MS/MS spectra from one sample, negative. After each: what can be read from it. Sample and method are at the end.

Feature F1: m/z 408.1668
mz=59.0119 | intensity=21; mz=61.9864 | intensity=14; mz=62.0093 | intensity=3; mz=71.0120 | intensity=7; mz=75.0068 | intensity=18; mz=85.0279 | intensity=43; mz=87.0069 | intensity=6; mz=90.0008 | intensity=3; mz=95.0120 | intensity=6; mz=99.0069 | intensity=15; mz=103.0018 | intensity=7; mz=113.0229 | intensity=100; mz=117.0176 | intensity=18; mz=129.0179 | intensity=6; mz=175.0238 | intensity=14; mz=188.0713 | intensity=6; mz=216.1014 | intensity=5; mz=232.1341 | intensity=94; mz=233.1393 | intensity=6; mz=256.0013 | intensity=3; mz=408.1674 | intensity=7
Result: Precursor loses C6H8O6 to 232.1341. Fragments with one fitting formula: 103.0018 C3H3O4-, 87.0069 C3H3O3-, 75.0068 C2H3O3-, 71.0120 C3H3O2-, 59.0119 C2H3O2-. Tentative formulas, best first: C20H26NO8-, score 0.40. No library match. Retention 563 s. Collision energy 30.

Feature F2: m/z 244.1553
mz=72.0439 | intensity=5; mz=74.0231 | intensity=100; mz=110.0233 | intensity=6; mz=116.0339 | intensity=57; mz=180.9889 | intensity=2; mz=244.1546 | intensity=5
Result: Likely formula C12H23NO4 ([M-H]-, ion C12H22NO4-). Likely class: Carboxylic acids and derivatives. Retention 569 s. Collision energy 30.
Fragment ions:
72.0439 C3H6NO- (loss of C9H16O3)
74.0231 C2H4NO2- (loss of C10H18O2)
110.0233 C5H4NO2- (loss of C7H18O2)
116.0339 C4H6NO3- (loss of C8H16O)
244.1546 C12H22NO4- precursor

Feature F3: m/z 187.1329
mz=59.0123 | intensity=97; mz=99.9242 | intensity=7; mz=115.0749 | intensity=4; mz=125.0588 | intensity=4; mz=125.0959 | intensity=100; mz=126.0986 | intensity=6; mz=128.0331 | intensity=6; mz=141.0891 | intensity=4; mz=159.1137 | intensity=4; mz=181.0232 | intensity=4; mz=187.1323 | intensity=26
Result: Tentatively 3-Hydroxydecanoic acid, CCCCCCCC(O)CC(=O)O (C10H20O3, [M-H]-). The spectrum may be mixed. Retention 585 s. Collision energy 30.
Candidates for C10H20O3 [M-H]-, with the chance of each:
0.62 3-Hydroxydecanoic acid, CCCCCCCC(O)CC(=O)O
0.38 not listed
Fragment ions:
59.0123 C2H3O2- (loss of C8H16O)
115.0749 C6H11O2- (loss of C4H8O)
125.0588 C7H9O2- (loss of C3H10O)
125.0959 C8H13O- (loss of C2H6O2)
187.1323 C10H19O3- precursor

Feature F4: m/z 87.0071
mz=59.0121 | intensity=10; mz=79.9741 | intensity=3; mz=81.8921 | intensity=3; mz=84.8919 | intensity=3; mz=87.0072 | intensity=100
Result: Reads as inorganic or metal-containing ion. Retention 590 s. Collision energy 30.

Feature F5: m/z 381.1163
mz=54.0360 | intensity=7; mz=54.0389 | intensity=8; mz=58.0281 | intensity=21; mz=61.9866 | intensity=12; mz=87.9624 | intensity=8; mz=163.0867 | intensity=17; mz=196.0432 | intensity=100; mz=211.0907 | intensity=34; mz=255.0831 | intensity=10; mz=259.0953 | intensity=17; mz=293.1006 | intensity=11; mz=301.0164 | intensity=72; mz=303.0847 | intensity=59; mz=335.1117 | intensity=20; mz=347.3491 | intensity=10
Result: Precursor loses CH2O2 to 335.1117. Fragments with one fitting formula: 58.0281 C2H4NO-, 54.0360 C3H4N-. Formula: undetermined. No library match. Retention 607 s. Collision energy 30.

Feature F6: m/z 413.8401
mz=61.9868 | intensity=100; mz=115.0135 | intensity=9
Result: Reads as inorganic or metal-containing ion. Retention 641 s. Collision energy 30.

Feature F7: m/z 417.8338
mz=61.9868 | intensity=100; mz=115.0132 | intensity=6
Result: Reads as inorganic or metal-containing ion. Retention 642 s. Collision energy 30.

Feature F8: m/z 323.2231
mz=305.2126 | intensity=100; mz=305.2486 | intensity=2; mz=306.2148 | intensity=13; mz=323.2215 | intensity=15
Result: Likely formula C19H32O4 ([M-H]-, ion C19H31O4-). A better scan would help confirm this. Retention 685 s. Collision energy 30.
Candidates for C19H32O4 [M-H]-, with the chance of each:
0.15 CCCCCC=CCC1C(O)CC(=O)C1CCCCCC(=O)O
0.12 CCCCCC=CCC1C2CC(OO2)C1CCCCCC(=O)O
0.08 5-butyl-2-(7-carboxyheptyl)cyclohex-3-ene-1-carboxylic acid, CCCCC1C=CC(CCCCCCCC(=O)O)C(C(=O)O)C1
0.03 O=C(O)CCCCCCCC1=C(CCCCCCCC(=O)O)C1 (in silico)
0.62 not listed
Fragment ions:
305.2126 C19H29O3- (loss of H2O)
323.2215 C19H31O4- precursor

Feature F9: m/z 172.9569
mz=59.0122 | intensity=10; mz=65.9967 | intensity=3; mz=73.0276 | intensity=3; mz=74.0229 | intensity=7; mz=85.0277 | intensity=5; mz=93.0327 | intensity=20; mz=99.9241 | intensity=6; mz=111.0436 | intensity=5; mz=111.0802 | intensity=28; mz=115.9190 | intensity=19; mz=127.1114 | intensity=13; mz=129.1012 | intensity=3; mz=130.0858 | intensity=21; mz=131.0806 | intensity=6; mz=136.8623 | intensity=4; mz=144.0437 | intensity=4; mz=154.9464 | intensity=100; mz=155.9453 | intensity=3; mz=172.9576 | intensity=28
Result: Precursor loses H2O to 154.9464. Formula: undetermined. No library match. The spectrum may be mixed. Retention 690 s. Collision energy 30.

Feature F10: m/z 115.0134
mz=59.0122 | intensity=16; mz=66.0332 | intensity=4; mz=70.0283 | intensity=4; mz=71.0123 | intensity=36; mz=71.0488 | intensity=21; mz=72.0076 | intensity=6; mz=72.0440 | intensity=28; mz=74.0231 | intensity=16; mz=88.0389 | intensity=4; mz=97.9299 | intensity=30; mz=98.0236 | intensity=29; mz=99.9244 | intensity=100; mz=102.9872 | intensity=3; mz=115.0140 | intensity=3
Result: Fragments with one fitting formula: 72.0076 C2H2NO2-, 71.0123 C3H3O2-, 59.0122 C2H3O2-. Formula: undetermined. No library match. The spectrum may be mixed. Retention 704 s. Collision energy 30.

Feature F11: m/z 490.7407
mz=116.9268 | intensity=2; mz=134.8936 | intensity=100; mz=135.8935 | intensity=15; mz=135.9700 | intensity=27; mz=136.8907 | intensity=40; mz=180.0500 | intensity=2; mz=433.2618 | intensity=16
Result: Reads as inorganic or metal-containing ion. Retention 705 s. Collision energy 30.

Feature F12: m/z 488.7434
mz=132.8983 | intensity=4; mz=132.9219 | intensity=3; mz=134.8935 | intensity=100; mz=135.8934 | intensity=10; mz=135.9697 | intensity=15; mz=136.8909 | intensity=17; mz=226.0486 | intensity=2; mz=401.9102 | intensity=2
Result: Reads as inorganic or metal-containing ion. Retention 705 s. Collision energy 30.

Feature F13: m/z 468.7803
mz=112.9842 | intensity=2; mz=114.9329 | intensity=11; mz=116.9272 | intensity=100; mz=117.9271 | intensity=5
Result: Reads as inorganic or metal-containing ion. Retention 705 s. Collision energy 30.

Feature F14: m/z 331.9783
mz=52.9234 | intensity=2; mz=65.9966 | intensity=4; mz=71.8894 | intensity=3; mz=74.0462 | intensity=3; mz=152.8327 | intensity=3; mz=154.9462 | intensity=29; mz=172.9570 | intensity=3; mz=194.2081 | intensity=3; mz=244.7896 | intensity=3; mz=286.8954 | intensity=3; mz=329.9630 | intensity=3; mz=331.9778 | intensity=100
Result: Tentative formulas, best first: C11H12BrClN3O2-, score 0.09. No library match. Retention 732 s. Collision energy 30.

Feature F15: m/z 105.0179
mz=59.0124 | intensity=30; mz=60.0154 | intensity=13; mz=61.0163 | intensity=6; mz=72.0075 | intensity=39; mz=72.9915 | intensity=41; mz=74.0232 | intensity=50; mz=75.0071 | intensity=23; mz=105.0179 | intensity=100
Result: Ion formula probably C3H5O4-. Retention 743 s. Collision energy 30.

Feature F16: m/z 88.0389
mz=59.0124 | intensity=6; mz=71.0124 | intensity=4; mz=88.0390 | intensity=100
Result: Ion formula probably C3H6NO2-. Possibly formed in the source. Retention 759 s. Collision energy 30.
Fragment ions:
59.0124 C2H3O2- (loss of CH3N)
71.0124 C3H3O2- (loss of NH3)
88.0390 C3H6NO2- precursor

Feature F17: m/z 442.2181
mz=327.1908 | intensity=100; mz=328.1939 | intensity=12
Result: Tentative formulas, best first: C18H37NO9P-, score 0.61; C20H32N3O8-, score 0.25. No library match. Retention 770 s. Collision energy 30.

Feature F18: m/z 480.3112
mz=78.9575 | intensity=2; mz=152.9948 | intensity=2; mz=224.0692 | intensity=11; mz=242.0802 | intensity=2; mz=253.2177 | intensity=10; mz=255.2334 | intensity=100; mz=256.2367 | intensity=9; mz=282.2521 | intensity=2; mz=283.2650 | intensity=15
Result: Likely formula C23H48NO7P ([M-H]-, ion C23H47NO7P-). Likely class: Glycerophospholipids. Retention 772 s. Collision energy 30.
Candidates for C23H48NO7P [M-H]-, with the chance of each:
0.30 CCCCCCCCCCCCCCCC(=O)OCC(O)COP(=O)(O)OCCN(C)C
0.70 not listed
Fragment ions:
253.2177 C16H29O2-
255.2334 C16H31O2-

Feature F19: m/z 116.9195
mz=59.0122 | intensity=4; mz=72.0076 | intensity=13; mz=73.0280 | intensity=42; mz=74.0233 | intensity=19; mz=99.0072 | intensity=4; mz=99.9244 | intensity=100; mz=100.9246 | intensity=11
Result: Formula: undetermined. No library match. The spectrum may be mixed. Retention 777 s. Collision energy 30.

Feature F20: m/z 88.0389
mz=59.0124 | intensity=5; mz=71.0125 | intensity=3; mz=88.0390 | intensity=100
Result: Ion formula probably C3H6NO2-. Possibly formed in the source. Retention 783 s. Collision energy 30.
Fragment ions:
59.0124 C2H3O2- (loss of CH3N)
71.0125 C3H3O2- (loss of NH3)
88.0390 C3H6NO2- precursor

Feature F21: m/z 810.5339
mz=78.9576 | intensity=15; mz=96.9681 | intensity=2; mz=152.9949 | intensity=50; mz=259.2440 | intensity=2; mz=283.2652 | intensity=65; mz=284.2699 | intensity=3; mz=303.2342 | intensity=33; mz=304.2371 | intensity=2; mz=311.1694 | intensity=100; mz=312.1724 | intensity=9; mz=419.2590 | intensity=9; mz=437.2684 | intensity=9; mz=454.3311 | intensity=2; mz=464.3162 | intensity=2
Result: Composition C44H77NO10P-; not identified further. Retention 786 s. Collision energy 30.

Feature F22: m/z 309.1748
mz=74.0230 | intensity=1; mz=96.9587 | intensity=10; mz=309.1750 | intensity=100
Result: Likely C12-ae1s (tentative), CCCCCCCCCCCCOCCOS(=O)(=O)O or a close isomer (C14H30O5S, [M-H]-). Likely class: Organic sulfuric acids and derivatives. A better scan would help confirm this. Retention 790 s. Collision energy 30.
Candidates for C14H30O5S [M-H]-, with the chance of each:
0.75 C12-ae1s (tentative), CCCCCCCCCCCCOCCOS(=O)(=O)O
0.25 not listed
Fragment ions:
96.9587 HO4S-

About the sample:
Species: Mus musculus
Instrument: Thermo Q Exactive Orbitrap
Time: day 21 after surgery
Material: kidney
Method: negative mode
Strain: C57BL/6
Treatment: unilateral ischemia-reperfusion (UIR)
Run details: surgery: UIR
Data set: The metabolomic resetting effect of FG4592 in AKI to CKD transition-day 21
